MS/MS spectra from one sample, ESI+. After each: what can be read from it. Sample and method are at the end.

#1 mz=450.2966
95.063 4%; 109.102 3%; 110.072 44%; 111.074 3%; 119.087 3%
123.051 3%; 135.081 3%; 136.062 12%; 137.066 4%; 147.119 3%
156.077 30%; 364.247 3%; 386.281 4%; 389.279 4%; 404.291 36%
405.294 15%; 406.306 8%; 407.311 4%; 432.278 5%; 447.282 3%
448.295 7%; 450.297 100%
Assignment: Ion formula probably C24H40N3O5+. A better scan would help confirm this. RT = 256 s

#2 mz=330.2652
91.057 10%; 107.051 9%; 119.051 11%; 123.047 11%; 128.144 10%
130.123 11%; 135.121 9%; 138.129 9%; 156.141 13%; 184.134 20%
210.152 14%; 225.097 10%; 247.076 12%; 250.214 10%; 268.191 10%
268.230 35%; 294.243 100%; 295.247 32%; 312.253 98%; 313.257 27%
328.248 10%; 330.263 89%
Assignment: By mass alone: 138.129 C9H16N+, 128.144 C8H18N+. RT = 206 s

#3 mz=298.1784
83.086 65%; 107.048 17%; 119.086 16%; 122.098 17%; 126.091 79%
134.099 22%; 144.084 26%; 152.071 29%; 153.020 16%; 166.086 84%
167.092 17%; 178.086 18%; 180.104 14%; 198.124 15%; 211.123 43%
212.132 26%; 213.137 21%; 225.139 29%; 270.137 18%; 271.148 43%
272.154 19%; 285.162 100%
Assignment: By mass alone: 122.098 C8H12N+, 119.086 C9H11+, 83.086 C6H11+. RT = 255 s

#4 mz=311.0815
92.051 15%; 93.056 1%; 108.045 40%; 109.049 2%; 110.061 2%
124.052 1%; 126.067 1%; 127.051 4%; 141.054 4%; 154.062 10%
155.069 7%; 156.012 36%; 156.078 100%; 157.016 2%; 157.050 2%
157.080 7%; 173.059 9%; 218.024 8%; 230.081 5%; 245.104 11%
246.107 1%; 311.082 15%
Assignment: Likely Sulfadimethoxine, COc1cc(NS(=O)(=O)c2ccc(N)cc2)nc(OC)n1 (C12H14N4O4S, [M+H]+). RT = 235 s.
Candidates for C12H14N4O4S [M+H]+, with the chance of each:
Sulfadimethoxine, COc1cc(NS(=O)(=O)c2ccc(N)cc2)nc(OC)n1: 79%
sulphamoprine, COc1cc(OC)nc(NS(=O)(=O)c2ccc(N)cc2)n1: 9%
Sulfadoxine, COc1ncnc(NS(=O)(=O)c2ccc(N)cc2)c1OC: 5%
none of these: 7%
Peak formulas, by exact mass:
92.051 C6H6N+ (piece *c1ccc(N)cc1)
108.045 C6H6NO+
127.051 C5H7N2O2+
154.062 C6H8N3O2+ (piece *Nc1cc(OC)nc(OC)n1)
156.012 C6H6NO2S+ (piece *S(=O)(=O)c1ccc(N)cc1)
156.078 C6H10N3O2+ (piece *Nc1cc(OC)nc(OC)n1)
218.024 C6H8N3O4S+ (piece *S(=O)(=O)Nc1cc(OC)nc(OC)n1)
245.104 C12H13N4O2+
311.082 precursor

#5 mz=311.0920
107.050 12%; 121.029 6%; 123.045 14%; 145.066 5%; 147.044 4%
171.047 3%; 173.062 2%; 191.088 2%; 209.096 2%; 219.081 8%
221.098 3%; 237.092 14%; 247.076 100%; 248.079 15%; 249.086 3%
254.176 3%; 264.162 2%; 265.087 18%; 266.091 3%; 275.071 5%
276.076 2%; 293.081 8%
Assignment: Ion C18H15O5+, likely [M+H]+ of C18H14O5; structure open. RT = 207 s.
Peak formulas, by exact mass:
107.050 C7H7O+
121.029 C7H5O2+
123.045 C7H7O2+
145.066 C10H9O+
219.081 C16H11O+
237.092 C16H13O2+
247.076 C17H11O2+
265.087 C17H13O3+
275.071 C18H11O3+
293.081 C18H13O4+

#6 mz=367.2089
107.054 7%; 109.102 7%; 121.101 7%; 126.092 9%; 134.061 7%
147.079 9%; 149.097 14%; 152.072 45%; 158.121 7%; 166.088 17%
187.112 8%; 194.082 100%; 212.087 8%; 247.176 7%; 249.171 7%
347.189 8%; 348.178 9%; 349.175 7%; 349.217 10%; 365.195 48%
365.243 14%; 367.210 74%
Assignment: Ion formula probably C18H32NaO6+. A better scan would help confirm this. RT = 232 s

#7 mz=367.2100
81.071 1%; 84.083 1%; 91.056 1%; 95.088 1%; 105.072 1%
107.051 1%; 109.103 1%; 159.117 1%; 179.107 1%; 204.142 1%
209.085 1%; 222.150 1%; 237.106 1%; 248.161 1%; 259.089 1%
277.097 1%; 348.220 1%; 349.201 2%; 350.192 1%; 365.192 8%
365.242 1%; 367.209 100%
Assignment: Ion formula probably C18H32NaO6+. RT = 243 s

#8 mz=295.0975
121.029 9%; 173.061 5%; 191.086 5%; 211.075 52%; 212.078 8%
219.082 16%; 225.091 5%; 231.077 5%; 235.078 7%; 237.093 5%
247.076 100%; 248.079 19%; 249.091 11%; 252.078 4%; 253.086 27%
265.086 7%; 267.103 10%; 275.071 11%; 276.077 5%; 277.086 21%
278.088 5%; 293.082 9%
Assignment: The ion is C18H15O4+. RT = 211 s

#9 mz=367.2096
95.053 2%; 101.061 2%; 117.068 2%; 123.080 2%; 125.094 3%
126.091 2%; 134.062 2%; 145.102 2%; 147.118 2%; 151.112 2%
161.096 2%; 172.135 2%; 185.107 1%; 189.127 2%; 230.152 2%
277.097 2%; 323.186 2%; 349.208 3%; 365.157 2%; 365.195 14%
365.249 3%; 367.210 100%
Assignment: Ion formula probably C18H32NaO6+. A better scan would help confirm this. RT = 240 s

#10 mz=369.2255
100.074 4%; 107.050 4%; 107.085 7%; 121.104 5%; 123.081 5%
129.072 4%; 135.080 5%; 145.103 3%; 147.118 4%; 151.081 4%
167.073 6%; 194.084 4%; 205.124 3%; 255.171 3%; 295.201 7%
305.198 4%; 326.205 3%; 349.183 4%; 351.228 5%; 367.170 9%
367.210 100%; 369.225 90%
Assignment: Ion formula probably C18H34NaO6+. RT = 239 s

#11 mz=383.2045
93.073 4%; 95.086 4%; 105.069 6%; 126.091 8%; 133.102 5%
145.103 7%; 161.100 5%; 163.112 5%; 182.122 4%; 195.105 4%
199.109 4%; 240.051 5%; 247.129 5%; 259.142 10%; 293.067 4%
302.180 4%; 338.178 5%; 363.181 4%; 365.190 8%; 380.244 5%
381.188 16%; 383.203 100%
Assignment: By mass alone: 145.103 C11H13+, 133.102 C10H13+, 95.086 C7H11+. RT = 229 s

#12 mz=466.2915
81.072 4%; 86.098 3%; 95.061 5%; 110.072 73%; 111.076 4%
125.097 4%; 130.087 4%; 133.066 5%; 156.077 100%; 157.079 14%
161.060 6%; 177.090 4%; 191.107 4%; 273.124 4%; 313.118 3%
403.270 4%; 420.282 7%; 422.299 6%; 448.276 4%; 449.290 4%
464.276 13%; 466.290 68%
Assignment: Tentative formulas, best first: C24H40N3O6+, score 0.63. The first would be C24H39N3O6 as [M+H]+. If C24H40N3O6+: fragments: 161.060 C10H9O2+, 156.077 C6H10N3O2+, 133.066 C9H9O+, 130.087 C6H12NO2+, 125.097 C8H13O+, 110.072 C5H8N3+, 95.061 C5H7N2+. RT = 229 s

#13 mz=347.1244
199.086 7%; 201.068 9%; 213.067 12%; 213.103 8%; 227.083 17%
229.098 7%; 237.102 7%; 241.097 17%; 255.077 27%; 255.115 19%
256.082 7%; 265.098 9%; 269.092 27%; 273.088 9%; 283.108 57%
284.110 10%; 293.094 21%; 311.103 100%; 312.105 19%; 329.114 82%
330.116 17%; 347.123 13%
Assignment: Ion C17H19N2O6+, likely [M+H]+ of C17H18N2O6; structure open. RT = 209 s.
Candidates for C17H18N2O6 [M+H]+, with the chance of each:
O=Cc1cc(CCC(=O)O)c(Cc2[nH]c(C=O)cc2CCC(=O)O)[nH]1: 20%
none of these: 80%
Peak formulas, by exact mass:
201.068 C11H9N2O2+
213.067 C12H9N2O2+
213.103 C13H13N2O+
227.083 C13H11N2O2+
229.098 C13H13N2O2+
241.097 C11H15NO5+•
255.077 C14H11N2O3+
255.115 C15H15N2O2+
265.098 C16H13N2O2+
269.092 C15H13N2O3+
273.088 C14H13N2O4+
283.108 C16H15N2O3+
293.094 C17H13N2O3+
311.103 C17H15N2O4+
329.114 C17H17N2O5+
347.123 precursor

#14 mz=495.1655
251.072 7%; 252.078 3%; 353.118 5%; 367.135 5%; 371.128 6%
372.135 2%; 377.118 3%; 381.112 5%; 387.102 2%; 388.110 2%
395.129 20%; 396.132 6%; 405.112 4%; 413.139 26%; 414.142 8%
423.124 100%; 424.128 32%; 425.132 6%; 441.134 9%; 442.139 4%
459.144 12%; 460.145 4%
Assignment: Ion formula probably C27H27O9+. RT = 233 s.
Peak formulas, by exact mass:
251.072 C16H11O3+
353.118 C24H17O3+
367.135 C25H19O3+
371.128 C24H19O4+
395.129 C26H19O4+
413.139 C26H21O5+
423.124 C27H19O5+
441.134 C27H21O6+

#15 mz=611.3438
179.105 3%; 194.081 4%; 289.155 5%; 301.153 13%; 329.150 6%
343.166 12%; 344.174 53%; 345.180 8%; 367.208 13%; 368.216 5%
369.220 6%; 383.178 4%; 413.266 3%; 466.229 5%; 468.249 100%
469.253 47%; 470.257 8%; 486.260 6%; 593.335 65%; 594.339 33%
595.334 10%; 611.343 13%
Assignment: Ion C33H47N4O7+, likely [M+H]+ of C33H46N4O7; structure open. RT = 244 s.
Candidates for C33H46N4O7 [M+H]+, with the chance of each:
CCC1C(C=C2NC(Cc3[nH]c(CC4NC(=O)C(C(C)O)=C4C)c(C)c3CCC(=O)O)=C(CCC(=O)O)C2C)NC(=O)C1C: 6%
CC=C1C(O)NC(Cc2[nH]c(C=c3[nH]c(=C(O)C4NC(=O)C(C)C4CC)c(C)c3CCC(=O)O)c(CCC(=O)O)c2C)C1C: 6%
none of these: 88%
Peak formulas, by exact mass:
289.155 C16H21N2O3+
301.153 C12H21N4O5+
343.166 C19H23N2O4+
344.174 C16H26NO7+
369.220 C22H29N2O3+
593.335 C33H45N4O6+
611.343 precursor

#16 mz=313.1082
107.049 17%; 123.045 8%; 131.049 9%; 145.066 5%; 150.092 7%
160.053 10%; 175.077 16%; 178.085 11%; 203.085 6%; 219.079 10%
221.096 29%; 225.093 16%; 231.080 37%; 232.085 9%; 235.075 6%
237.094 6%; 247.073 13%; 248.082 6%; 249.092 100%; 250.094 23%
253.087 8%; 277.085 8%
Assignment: Ion C18H17O5+, likely [M+H]+ of C18H16O5; structure open. RT = 219 s.
Peak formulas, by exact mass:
107.049 C7H7O+
123.045 C7H7O2+
131.049 C9H7O+
145.066 C10H9O+
175.077 C11H11O2+
221.096 C16H13O+
225.093 C15H13O2+
237.094 C16H13O2+
249.092 C17H13O2+
253.087 C16H13O3+

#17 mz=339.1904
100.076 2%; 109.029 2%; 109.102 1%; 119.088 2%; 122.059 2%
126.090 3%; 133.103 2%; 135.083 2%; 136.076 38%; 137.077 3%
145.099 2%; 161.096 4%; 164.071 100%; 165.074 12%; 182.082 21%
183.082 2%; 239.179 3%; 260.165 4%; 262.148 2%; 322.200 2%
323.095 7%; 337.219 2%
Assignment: Tentative formulas, best first: C17H27N2O5+, score 0.09. RT = 229 s

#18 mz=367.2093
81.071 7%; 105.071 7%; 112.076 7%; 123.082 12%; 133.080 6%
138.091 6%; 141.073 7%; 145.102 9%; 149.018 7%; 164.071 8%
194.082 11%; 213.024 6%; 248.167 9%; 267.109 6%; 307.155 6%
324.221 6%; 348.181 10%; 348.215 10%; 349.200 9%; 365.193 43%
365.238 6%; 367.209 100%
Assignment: Precursor loses H2O to 349.200. By mass alone: 145.102 C11H13+, 123.082 C8H11O+, 105.071 C8H9+, 81.071 C6H9+. RT = 231 s

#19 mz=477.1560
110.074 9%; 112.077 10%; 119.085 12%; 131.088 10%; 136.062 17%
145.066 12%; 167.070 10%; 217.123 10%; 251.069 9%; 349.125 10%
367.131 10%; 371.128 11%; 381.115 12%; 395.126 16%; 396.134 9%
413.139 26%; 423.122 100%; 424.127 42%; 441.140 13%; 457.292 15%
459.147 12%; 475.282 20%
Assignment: Ion formula probably C27H25O8+. A better scan would help confirm this. RT = 236 s

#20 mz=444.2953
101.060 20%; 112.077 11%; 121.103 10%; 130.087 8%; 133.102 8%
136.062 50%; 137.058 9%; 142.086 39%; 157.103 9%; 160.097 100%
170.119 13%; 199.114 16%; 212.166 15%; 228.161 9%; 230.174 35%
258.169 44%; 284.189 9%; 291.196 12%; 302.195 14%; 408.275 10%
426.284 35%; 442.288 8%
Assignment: Precursor loses 2 H2O to 408.275. By mass alone: 170.119 C9H16NO2+, 157.103 C12H13+, 133.102 C10H13+, 121.103 C9H13+, 112.077 C6H10NO+. RT = 248 s

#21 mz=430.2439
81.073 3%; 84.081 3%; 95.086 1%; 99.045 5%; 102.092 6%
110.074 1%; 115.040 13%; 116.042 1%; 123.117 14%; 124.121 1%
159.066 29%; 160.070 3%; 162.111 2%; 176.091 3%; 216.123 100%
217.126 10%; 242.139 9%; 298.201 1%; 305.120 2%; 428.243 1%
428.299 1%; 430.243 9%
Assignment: Likely COC(=O)CCC(=O)OCCN1C(C)(C)CC(OC(=O)CCC(=O)OC)CC1(C)C (C21H35NO8, [M+H]+). RT = 209 s.
Candidates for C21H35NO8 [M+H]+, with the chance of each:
COC(=O)CCC(=O)OCCN1C(C)(C)CC(OC(=O)CCC(=O)OC)CC1(C)C: 78%
none of these: 22%
Peak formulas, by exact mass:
99.045 C5H7O2+
102.092 C5H12NO+
115.040 C5H7O3+ (piece *C(=O)CCC(=O)OC)
123.117 C9H15+
159.066 C7H11O4+ (piece *CCOC(=O)CCC(=O)OC)
216.123 C10H18NO4+
242.139 C12H20NO4+
430.243 precursor

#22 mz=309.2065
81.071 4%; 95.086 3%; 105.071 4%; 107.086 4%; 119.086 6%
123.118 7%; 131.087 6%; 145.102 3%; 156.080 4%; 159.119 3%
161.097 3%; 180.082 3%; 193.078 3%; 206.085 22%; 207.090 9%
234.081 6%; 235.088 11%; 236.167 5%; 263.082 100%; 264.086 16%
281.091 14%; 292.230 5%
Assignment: Ion formula probably C18H29O4+. A better scan would help confirm this. Much of the strong signal is not assigned to this ion. RT = 247 s

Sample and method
Source: Ceratotherium simum simum
Acquired on: maXis
Preparation in this study: Serum extracted with methanol; C18 reversed-phase UHPLC on Bruker maXis Q-TOF, positive mode LC-MS/MS.
Material: serum
Extract: methanol
Dataset: SD Zoo - Rhino serum - 2020
Tags: Rhino, serum metabolome
